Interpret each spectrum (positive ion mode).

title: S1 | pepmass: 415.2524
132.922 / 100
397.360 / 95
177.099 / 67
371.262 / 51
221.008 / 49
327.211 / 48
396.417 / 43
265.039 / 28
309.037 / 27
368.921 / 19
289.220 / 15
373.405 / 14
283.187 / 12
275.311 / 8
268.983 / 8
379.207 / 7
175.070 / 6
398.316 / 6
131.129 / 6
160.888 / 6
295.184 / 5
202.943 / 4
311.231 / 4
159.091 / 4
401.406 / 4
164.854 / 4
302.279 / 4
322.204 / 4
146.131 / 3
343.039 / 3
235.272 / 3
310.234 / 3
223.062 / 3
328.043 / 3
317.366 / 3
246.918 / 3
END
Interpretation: Precursor loses CO2 to 371.262. Formula: undetermined. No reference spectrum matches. Observed at 5.4 min. Collision energy 35.

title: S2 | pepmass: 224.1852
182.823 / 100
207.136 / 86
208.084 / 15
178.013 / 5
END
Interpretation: Ion formula probably C10H26NO4+. Another ion of the same compound would help confirm this. Some main peaks are unassigned, so the spectrum may be mixed. The spectrum may be mixed. Observed at 6.7 min. Collision energy 35.

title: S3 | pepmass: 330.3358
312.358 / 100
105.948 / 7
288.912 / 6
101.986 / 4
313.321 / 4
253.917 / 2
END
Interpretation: Ion formula probably C20H44NO2+. A better scan would help confirm this. Some main peaks are unassigned, so the spectrum may be mixed. Observed at 7.1 min. Collision energy 35.

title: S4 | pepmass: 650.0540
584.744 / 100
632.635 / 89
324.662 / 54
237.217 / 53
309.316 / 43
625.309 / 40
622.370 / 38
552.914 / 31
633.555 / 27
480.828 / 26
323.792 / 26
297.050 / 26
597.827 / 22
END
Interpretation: Likely inorganic or metal-containing ion. The spectrum may be mixed. Observed at 7.2 min. Collision energy 35.

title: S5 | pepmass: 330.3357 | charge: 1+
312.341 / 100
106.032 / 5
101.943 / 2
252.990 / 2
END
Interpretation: Ion formula probably C20H44NO2+. Some main peaks are unassigned, so the spectrum may be mixed. Observed at 8.0 min. Collision energy 35.

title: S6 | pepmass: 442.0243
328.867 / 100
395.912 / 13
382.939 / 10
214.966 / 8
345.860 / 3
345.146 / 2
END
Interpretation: Likely inorganic or metal-containing ion. The spectrum may be mixed. Observed at 9.8 min. Collision energy 35.

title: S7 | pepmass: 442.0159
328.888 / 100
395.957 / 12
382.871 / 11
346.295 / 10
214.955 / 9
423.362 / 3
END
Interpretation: Likely inorganic or metal-containing ion. The spectrum may be mixed. Observed at 10.0 min. Collision energy 35.

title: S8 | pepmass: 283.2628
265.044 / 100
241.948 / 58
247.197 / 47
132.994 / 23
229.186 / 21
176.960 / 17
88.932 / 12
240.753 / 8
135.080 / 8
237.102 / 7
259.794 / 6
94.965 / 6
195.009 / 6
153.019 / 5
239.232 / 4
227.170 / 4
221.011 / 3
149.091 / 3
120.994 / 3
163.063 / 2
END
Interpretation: Ion formula probably C18H35O2+. A better scan would help confirm this. Some main peaks are unassigned, so the spectrum may be mixed. The spectrum may be mixed. Observed at 10.5 min. Collision energy 35.

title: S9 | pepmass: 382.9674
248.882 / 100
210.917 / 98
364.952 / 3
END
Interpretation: Likely inorganic or metal-containing ion. The spectrum may be mixed. Observed at 11.6 min. Collision energy 35.

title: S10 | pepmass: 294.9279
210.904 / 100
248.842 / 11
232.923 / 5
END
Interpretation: Likely inorganic or metal-containing ion. Observed at 11.6 min. Collision energy 35.

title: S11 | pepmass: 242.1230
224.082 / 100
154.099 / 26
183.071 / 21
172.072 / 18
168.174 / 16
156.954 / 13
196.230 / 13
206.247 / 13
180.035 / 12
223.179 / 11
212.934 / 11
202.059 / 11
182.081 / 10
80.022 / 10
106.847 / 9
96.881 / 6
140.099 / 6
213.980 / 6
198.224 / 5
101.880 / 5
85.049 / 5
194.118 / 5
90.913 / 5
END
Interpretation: Formula: undetermined. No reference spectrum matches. Observed at 12.3 min. Collision energy 35.

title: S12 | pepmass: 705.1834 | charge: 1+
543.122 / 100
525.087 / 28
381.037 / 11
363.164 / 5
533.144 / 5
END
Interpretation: Tentative formulas, best first: C24H37N2O22+, score 0.18. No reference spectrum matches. Observed at 13.2 min. Collision energy 35.

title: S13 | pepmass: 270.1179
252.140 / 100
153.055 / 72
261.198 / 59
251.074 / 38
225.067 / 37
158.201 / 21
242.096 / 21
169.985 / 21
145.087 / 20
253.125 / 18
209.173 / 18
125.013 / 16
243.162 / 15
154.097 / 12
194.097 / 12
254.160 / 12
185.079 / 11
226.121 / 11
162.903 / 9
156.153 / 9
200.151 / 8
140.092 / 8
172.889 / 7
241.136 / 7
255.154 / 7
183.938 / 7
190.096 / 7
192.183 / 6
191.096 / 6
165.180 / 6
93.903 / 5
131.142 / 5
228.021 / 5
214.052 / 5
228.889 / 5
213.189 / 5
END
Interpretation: Formula: undetermined. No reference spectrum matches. Observed at 13.7 min. Collision energy 35.

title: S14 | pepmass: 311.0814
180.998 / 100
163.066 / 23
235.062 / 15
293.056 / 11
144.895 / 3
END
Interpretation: Ion formula probably C12H15N4O4S+. Observed at 15.2 min. Collision energy 35.

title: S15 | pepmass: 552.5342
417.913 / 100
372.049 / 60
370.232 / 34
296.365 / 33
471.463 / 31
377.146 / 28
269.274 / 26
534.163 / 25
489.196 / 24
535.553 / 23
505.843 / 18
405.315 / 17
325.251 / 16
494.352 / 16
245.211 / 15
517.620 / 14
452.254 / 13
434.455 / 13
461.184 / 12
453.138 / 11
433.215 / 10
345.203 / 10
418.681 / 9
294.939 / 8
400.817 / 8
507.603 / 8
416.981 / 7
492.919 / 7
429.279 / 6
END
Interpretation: Ion formula probably C35H70NO3+. Some main peaks are unassigned, so the spectrum may be mixed. Observed at 16.7 min. Collision energy 35.

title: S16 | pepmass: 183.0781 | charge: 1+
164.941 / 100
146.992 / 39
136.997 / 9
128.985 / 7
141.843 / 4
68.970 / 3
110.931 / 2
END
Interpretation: Ion formula probably C6H16O4P+. Some main peaks are unassigned, so the spectrum may be mixed. The spectrum may be mixed. Observed at 18.2 min. Collision energy 35.

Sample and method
Listed for the study as a whole: Petroselinum crispum, blank sample
Instrument: LTQ-FT (Thermo Fisher Scientific)
This injection: organism: Petroselinum crispum; tissue: shoot; cultivar: Paramount; treatment: greenhouse grown, 15N labeled
Dataset: LC-MS analysis of parsley
